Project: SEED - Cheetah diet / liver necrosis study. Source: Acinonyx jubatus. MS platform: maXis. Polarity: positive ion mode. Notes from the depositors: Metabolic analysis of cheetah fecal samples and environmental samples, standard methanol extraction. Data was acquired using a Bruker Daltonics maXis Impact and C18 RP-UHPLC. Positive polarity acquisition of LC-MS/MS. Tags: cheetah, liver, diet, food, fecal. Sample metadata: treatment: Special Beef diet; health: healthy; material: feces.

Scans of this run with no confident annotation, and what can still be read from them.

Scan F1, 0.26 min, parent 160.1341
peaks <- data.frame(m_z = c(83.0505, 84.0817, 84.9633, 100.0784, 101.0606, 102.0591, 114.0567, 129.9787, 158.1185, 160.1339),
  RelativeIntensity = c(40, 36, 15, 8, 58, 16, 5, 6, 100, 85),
  assignment = c("C5H7O+ (loss of C3H11NO)", "C5H10N+ (loss of C3H8O2)", NA, NA, "C5H9O2+ (loss of C3H9N)", NA, NA, NA, NA, "C8H18NO2+ (precursor)"))
Call: Ion formula C8H18NO2+; adduct and structure open.

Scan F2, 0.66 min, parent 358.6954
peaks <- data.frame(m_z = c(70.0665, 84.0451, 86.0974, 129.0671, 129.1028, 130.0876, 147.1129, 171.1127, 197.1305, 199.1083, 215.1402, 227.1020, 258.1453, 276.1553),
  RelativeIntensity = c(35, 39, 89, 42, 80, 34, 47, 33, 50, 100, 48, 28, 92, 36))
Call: Fragments with one fitting formula: 147.1129 C6H15N2O2+, 130.0876 C6H12NO2+, 129.1028 C6H13N2O+, 86.0974 C5H12N+, 84.0451 C4H6NO+.

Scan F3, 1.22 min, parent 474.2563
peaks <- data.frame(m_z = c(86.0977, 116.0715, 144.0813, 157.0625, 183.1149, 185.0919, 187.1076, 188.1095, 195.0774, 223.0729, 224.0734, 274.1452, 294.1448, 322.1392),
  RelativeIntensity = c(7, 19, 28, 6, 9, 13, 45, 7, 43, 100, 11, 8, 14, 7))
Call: Fragments with one fitting formula: 144.0813 C10H10N+, 116.0715 C5H10NO2+.

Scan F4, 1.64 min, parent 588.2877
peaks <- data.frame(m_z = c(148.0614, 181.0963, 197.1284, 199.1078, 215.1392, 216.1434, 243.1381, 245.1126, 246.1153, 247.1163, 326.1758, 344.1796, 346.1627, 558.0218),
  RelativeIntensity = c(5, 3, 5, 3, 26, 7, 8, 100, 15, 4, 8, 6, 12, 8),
  assignment = c("C5H10NO4+", NA, NA, NA, "C10H19N2O3+", NA, NA, "C8H15N5O4+•", NA, NA, NA, "C10H26N5O8+", "C14H24N3O7+", NA))
Call: Likely formula C25H41N5O11 ([M+H]+, ion C25H42N5O11+). Class: Polypeptides.
Chance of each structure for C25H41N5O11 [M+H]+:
  13% CCC(C)C(NC(=O)C(N)CCC(=O)O)C(=O)NC(C(=O)N1CCCC1C(=O)NC(CCC(=O)O)C(=O)O)C(C)O (in silico)
  6% CC(C)CC(NC(=O)C(N)CCC(=O)O)C(=O)NC(C(=O)N1CCCC1C(=O)NC(CCC(=O)O)C(=O)O)C(C)O (in silico)
  81% something else

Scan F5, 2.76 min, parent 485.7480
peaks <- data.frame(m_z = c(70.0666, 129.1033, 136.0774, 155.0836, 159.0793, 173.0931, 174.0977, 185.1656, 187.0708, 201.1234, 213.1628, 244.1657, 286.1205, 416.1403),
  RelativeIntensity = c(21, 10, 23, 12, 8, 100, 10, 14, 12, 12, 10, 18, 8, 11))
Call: Fragments with one fitting formula: 173.0931 C7H13N2O3+, 129.1033 C6H13N2O+.

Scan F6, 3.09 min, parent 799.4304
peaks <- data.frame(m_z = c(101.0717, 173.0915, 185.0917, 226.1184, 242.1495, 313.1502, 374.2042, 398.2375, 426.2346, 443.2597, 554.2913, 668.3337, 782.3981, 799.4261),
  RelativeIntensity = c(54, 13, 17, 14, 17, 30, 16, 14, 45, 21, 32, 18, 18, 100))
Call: Fragments with one fitting formula: 101.0717 C4H9N2O+.

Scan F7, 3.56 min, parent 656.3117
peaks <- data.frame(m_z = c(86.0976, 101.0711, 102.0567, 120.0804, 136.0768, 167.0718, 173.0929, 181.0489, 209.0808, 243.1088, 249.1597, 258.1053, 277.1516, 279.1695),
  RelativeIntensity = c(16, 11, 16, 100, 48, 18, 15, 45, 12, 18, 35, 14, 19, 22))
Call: Fragments with one fitting formula: 173.0929 C7H13N2O3+, 167.0718 C9H11O3+, 136.0768 C8H10NO+, 101.0711 C4H9N2O+, 86.0976 C5H12N+.

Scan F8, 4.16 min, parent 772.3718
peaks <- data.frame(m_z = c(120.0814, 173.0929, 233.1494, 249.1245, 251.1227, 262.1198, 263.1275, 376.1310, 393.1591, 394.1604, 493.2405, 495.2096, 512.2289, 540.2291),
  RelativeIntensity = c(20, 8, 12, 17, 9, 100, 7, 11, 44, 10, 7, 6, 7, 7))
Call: Fragments with one fitting formula: 173.0929 C7H13N2O3+, 120.0814 C8H10N+.

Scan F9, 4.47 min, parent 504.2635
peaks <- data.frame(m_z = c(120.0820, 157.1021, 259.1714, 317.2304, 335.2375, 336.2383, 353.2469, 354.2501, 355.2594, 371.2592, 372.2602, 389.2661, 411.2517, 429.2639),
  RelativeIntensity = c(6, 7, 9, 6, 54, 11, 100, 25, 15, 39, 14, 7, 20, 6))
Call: Ion formula probably C24H42NO8S+. This ion alone may not settle the call.

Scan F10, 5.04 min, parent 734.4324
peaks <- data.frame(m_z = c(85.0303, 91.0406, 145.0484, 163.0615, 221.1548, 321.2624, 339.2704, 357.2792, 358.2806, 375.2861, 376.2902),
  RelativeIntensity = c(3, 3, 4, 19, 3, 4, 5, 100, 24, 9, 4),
  assignment = c(NA, NA, NA, "C6H11O5+", NA, NA, "C24H35O+", "C24H37O2+", NA, NA, NA))
Call: Likely formula C36H60O14 ([M+NH4]+, ion C36H64NO14+). Class: Steroids and steroid derivatives.
Chance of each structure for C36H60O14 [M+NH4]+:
  8% CC(CCC(=O)O)C1CCC2C3C(O)CC4CC(OC5OC(CO)C(OC6OC(CO)C(O)C(O)C6O)C(O)C5O)CCC4(C)C3CCC12C (in silico)
  3% CC(CCC(=O)O)C1CCC2C3C(O)CC4CC(OC5OC(CO)C(O)C(OC6OC(CO)C(O)C(O)C6O)C5O)CCC4(C)C3CCC12C (in silico)
  3% CC(CCC(=O)O)C1CCC2C3C(O)CC4CC(OC5OC(COC6OC(CO)C(O)C(O)C6O)C(O)C(O)C5O)CCC4(C)C3CCC12C (in silico)
  86% something else
